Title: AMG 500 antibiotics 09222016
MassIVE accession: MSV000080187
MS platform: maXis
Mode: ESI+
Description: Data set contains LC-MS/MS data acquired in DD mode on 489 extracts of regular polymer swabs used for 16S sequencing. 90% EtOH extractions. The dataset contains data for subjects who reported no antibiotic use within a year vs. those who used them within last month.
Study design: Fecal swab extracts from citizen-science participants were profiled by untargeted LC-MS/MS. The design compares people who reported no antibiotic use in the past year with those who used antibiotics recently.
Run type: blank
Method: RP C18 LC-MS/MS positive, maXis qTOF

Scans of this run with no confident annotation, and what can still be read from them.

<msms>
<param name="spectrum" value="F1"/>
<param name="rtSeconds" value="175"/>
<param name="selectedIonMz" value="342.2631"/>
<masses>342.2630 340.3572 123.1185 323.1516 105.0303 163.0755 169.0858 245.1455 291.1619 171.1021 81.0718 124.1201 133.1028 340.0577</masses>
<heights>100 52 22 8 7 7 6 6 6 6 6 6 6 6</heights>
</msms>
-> Low-mass fragments fit 171.1021 C9H15O3+.

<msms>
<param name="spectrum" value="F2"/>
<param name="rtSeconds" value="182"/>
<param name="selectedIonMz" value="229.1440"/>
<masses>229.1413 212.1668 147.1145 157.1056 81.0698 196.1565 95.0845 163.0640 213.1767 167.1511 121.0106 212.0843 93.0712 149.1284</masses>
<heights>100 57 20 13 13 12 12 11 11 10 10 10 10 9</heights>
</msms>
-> Low-mass fragments fit 81.0698 C6H9+.

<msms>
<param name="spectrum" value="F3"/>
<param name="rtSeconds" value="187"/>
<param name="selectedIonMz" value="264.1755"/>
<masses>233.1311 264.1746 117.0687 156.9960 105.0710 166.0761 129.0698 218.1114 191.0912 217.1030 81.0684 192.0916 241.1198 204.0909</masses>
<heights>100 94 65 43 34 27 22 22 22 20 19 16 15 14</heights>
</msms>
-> Tentative composition C19H22N+. This scan alone may not settle the call.

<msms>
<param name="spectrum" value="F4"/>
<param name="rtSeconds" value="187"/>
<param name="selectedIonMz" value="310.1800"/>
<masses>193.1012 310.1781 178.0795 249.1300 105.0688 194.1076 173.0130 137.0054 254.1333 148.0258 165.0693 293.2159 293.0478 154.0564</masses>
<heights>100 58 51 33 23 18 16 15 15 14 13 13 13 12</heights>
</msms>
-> The ion is C20H24NO2+.

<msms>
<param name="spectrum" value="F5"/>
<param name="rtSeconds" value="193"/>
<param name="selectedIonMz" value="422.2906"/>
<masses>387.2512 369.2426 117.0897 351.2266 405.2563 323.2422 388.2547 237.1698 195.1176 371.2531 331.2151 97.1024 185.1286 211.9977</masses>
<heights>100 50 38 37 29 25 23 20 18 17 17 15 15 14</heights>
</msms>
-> [M+NH4]+ of C24H36O5; a weak lead is 3a-7,12-diketo-cholanic-acid, CC(CCC(=O)O)C1CCC2C3C(=O)CC4CC(O)CCC4(C)C3CC(=O)C12C or something close to it.

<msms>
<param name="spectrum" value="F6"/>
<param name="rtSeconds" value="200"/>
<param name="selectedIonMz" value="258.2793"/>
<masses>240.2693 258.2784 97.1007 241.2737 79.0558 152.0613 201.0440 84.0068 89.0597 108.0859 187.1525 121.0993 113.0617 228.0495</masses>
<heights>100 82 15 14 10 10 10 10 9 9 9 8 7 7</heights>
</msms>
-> C16H36NO+; most likely C16H35NO as [M+H]+. No structure assigned.
Structure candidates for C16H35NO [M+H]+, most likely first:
- 1-aminohexadecan-2-ol, CCCCCCCCCCCCCCC(O)CN, p=0.10
- none of these, p=0.90
Peak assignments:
- 97.1007 C7H13+
- 240.2693 C16H34N+
- 258.2784 precursor

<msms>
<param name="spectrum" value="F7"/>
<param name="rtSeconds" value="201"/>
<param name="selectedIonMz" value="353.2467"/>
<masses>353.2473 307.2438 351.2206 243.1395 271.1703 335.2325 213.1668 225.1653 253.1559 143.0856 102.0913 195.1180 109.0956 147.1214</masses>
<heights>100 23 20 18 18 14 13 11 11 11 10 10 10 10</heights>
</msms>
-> Tentative composition C24H33O2+. May be an in-source fragment.

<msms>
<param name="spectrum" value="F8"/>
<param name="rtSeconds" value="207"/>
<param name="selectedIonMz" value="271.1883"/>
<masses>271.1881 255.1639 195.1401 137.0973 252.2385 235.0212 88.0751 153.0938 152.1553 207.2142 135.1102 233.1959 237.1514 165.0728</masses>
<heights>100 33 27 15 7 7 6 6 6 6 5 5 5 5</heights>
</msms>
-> No confident match or formula.
